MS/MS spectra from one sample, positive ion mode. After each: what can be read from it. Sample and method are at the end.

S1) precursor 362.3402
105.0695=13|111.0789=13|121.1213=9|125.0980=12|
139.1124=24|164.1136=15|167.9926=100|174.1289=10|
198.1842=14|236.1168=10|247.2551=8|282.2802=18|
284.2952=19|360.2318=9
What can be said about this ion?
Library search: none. No confident formula. Mass differences fit C6H6 to 284.2952. Small ions: 105.0695 C8H9+. It comes off at 9.2 min.

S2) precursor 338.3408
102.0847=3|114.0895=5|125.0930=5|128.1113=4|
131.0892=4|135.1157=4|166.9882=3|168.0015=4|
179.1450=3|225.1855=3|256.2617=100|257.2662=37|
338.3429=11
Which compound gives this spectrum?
Ion C22H44NO+, likely [M+H]+ of C22H43NO; structure open. Likely class: Fatty Acyls. Estimated probability 0.81. It comes off at 9.2 min.
Peaks: 256.2617: C16H34NO+ | 338.3429: precursor

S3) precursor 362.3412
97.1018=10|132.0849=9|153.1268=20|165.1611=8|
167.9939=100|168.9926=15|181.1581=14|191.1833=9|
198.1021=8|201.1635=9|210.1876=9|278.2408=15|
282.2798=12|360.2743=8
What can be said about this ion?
Tentative composition C24H44NO+. Some main peaks are unassigned, so the spectrum may be mixed. It comes off at 9.2 min.

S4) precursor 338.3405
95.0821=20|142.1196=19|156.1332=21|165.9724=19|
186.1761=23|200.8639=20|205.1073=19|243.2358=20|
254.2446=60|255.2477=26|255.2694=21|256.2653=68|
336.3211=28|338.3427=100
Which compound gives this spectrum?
Tentative composition C22H44NO+. Some main peaks are unassigned, so the spectrum may be mixed. It comes off at 8.2 min.

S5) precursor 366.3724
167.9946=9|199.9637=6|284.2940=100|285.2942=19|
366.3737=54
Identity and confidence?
Ion formula C24H48NO+; adduct and structure open. This scan alone may not settle the call. Estimated probability 0.91. It comes off at 9.2 min.
Peaks: 284.2940: C18H38NO+ | 366.3737: precursor

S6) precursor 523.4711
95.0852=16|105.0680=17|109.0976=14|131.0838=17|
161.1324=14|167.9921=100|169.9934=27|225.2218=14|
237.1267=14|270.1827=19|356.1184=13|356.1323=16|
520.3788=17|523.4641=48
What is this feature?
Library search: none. No confident formula. Small ions: 161.1324 C12H17+, 95.0852 C7H11+. It comes off at 8.5 min.

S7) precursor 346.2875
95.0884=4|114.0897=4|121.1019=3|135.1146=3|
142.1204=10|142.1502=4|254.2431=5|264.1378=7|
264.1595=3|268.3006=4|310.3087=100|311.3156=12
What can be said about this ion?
Tentative composition C20H41ClNO+. This scan alone may not settle the call. Estimated probability 0.80. It comes off at 8.1 min.
Peaks: 268.3006: C18H38N+ | 310.3087: C20H40NO+

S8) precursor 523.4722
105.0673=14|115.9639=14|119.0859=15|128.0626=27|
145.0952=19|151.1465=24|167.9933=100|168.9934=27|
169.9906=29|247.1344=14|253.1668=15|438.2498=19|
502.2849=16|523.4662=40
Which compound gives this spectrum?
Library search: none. No confident formula. Small ions: 119.0859 C9H11+. It comes off at 8.6 min.

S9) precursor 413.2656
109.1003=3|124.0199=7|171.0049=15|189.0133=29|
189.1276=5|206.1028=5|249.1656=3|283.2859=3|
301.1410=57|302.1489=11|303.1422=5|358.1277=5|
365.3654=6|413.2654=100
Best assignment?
[M+Na]+ of C24H38O4; a weak lead is Diisooctyl phthalate, CC(C)CCCCCOC(=O)c1ccccc1C(=O)OCCCCCC(C)C or something close to it. Likely class: Benzene and substituted derivatives. Estimated probability 0.52. It comes off at 8.5 min.
Peaks: 109.1003: C8H13+ | 189.1276: C13H17O+ | 301.1410: C16H22NaO4+ | 302.1489: C16H23NaO4+• | 413.2654: precursor
Ranked candidates for C24H38O4 [M+Na]+: Dioctyl Phthalate, CCCCCCCCOC(=O)c1ccccc1C(=O)OCCCCCCCC 30% | Diisooctyl phthalate, CC(C)CCCCCOC(=O)c1ccccc1C(=O)OCCCCCC(C)C 26% | CCCCCCC(C)OC(=O)c1ccccc1C(=O)OC(C)CCCCCC 4% | not listed 40%

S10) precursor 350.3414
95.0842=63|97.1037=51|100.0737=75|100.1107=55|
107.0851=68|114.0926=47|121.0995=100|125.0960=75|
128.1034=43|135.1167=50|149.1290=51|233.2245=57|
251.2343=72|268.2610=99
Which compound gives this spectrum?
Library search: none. No confident formula. Small ions: 135.1167 C10H15+, 114.0926 C6H12NO+. It comes off at 8.2 min.

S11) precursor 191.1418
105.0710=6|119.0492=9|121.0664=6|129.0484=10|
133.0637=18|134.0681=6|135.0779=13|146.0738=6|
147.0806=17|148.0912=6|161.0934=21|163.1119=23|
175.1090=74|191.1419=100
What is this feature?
Tentative composition C13H19O+. It comes off at 7.6 min.

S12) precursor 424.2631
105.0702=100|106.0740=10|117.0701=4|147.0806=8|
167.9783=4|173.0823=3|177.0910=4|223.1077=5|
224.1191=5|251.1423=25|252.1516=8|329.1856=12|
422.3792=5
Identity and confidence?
Ion C30H34NO+, likely [M+NH4]+ of C30H30O; structure open. Estimated probability 0.82. It comes off at 7.4 min.
Peaks: 105.0702: C8H9+ | 147.0806: C10H11O+ | 251.1423: C18H19O+
Ranked candidates for C30H30O [M+NH4]+: 2,4,5-tris(1-phenylethyl)phenol, CC(c1ccccc1)c1cc(C(C)c2ccccc2)c(C(C)c2ccccc2)cc1O 22% | 2,3,6-tris(1-phenylethyl)phenol, CC(c1ccccc1)c1ccc(C(C)c2ccccc2)c(C(C)c2ccccc2)c1O 20% | 2,4,6-tris(1-phenylethyl)phenol, CC(c1ccccc1)c1cc(C(C)c2ccccc2)c(O)c(C(C)c2ccccc2)c1 15% | 2,3,5-tris(1-phenylethyl)phenol, CC(c1ccccc1)c1cc(O)c(C(C)c2ccccc2)c(C(C)c2ccccc2)c1 6% | 3,4,5-tris(1-phenylethyl)phenol, CC(c1ccccc1)c1cc(O)cc(C(C)c2ccccc2)c1C(C)c1ccccc1 4% | not listed 33%

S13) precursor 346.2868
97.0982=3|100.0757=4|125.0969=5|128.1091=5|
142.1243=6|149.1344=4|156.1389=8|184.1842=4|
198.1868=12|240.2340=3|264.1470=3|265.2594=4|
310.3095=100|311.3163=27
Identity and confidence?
Tentative composition C20H41ClNO+. Estimated probability 0.81. It comes off at 8.0 min.
Peaks: 125.0969: C8H13O+ | 156.1389: C9H18NO+ | 198.1868: C12H24NO+ | 310.3095: C20H40NO+

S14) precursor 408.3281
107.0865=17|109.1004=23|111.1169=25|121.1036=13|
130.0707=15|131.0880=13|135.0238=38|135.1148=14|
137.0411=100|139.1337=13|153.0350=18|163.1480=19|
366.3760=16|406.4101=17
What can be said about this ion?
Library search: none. No confident formula. Small ions: 163.1480 C12H19+, 111.1169 C8H15+, 107.0865 C8H11+. It comes off at 9.0 min.

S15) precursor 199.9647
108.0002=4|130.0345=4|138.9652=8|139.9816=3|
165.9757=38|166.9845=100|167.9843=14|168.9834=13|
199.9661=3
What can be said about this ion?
Tentative composition C7H6NS3+. This scan alone may not settle the call. It comes off at 8.1 min.

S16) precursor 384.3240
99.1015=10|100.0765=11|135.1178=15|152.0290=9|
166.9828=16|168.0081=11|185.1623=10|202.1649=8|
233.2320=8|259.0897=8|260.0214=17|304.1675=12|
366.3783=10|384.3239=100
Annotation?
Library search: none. No confident formula. Small ions: 135.1178 C10H15+, 100.0765 C5H10NO+. It comes off at 8.1 min.

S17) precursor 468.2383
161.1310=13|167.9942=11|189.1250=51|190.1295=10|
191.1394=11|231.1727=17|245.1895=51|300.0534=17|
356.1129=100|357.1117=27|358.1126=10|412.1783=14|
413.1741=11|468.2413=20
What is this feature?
Tentative composition C27H34NO6+. This scan alone may not settle the call. Estimated probability 0.79. It comes off at 9.0 min.
Peaks: 231.1727: C16H23O+ | 245.1895: C17H25O+ | 356.1129: C19H18NO6+ | 412.1783: C23H26NO6+ | 468.2413: precursor

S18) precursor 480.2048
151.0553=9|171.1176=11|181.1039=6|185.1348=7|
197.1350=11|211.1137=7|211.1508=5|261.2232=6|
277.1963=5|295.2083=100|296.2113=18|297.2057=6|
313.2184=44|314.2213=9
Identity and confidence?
Tentative composition C25H38NO2S3+. Estimated probability 0.58. It comes off at 8.3 min.
Peaks: 151.0553: C12H7+ | 171.1176: C13H15+ | 181.1039: C11H17S+ | 185.1348: C11H21S+ | 197.1350: C12H21S+ | 211.1137: C12H19OS+ | 211.1508: C13H23S+ | 295.2083: C18H31OS+ | 313.2184: C18H33O2S+

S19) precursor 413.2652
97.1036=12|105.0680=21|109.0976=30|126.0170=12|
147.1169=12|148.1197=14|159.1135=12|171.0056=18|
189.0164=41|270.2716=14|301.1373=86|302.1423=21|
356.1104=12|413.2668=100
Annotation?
Ion formula C24H38NaO4+; adduct and structure open. It comes off at 8.5 min.

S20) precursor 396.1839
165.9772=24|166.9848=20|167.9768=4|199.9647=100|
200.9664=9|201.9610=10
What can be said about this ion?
Ion C21H34NS3+, likely [M+H]+ of C21H33NS3; structure open. Some main peaks are unassigned, so the spectrum may be mixed. It comes off at 9.1 min.

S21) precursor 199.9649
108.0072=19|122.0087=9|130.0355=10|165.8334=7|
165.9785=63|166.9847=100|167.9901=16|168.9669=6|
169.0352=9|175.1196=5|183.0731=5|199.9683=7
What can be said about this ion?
Tentative composition C7H6NS3+. This scan alone may not settle the call. Estimated probability 0.71. It comes off at 8.1 min.
Peaks: 165.9785: C7H4NS2+ | 166.9847: C7H5NS2+• | 199.9683: precursor

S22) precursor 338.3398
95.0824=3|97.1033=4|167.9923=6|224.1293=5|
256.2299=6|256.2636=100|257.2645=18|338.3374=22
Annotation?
Ion C22H44NO+, likely [M+H]+ of C22H43NO; structure open. This scan alone may not settle the call. Estimated probability 0.78. It comes off at 9.0 min.
Peaks: 256.2636: C16H34NO+

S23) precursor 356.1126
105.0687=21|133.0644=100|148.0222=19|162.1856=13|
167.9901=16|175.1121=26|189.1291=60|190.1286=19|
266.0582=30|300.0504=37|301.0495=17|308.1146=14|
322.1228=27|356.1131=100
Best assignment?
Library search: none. No confident formula. Mass differences fit C4H8 to 300.0504. It comes off at 7.0 min.

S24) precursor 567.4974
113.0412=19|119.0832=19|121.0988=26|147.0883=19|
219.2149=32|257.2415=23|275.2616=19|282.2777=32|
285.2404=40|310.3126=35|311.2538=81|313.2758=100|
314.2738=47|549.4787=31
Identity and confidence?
Tentative composition C35H67O5+. It comes off at 9.1 min.

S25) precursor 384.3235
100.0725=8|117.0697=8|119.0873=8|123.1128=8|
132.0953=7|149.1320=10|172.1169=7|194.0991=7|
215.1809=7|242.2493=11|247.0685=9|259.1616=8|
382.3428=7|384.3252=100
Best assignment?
Tentative composition C26H42NO+. This scan alone may not settle the call. It comes off at 8.0 min.

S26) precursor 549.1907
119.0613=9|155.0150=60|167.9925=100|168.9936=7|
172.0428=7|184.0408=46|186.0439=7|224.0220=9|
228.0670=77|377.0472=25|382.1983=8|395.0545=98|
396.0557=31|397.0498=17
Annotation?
Ion C27H37N2O4S3+, likely [M+H]+ of C27H36N2O4S3; structure open. Estimated probability 0.78. It comes off at 7.7 min.
Peaks: 119.0613: C7H7N2+ | 155.0150: C7H7O2S+ | 167.9925: C7H6NS2+ | 172.0428: C7H10NO2S+ | 184.0408: C11H6NO2+ | 228.0670: C13H10NO3+ | 377.0472: C17H17N2O2S3+ | 395.0545: C17H19N2O3S3+ | 397.0498: C17H19NO4S3+•

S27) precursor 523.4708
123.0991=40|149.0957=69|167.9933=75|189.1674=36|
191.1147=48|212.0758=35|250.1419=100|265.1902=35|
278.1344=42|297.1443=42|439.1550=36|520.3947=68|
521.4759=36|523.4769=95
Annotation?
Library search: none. No confident formula. It comes off at 8.7 min.

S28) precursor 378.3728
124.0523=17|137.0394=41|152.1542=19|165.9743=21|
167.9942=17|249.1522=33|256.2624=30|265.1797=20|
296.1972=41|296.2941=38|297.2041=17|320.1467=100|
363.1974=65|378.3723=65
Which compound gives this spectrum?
Tentative composition C25H48NO+. This scan alone may not settle the call. It comes off at 8.7 min.

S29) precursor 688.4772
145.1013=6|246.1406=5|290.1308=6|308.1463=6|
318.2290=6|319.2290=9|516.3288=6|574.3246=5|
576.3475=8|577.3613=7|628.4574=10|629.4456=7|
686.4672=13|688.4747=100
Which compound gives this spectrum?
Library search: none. Ranked ion formulas (unconfirmed): C40H66NO8+ 0.31. Mass differences fit C2H4O2 to 628.4574. Small ions: 145.1013 C11H13+. It comes off at 8.9 min.

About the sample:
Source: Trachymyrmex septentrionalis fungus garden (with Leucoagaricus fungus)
Instrument: maXis
Material: fungus garden
Method: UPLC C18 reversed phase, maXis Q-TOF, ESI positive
Setting: North Carolina (colony collection site)
Latitude and longitude as deposited: 34.92 N, 79.35 W
Extract: dichloromethane-methanol 2:1
Health: healthy
Title: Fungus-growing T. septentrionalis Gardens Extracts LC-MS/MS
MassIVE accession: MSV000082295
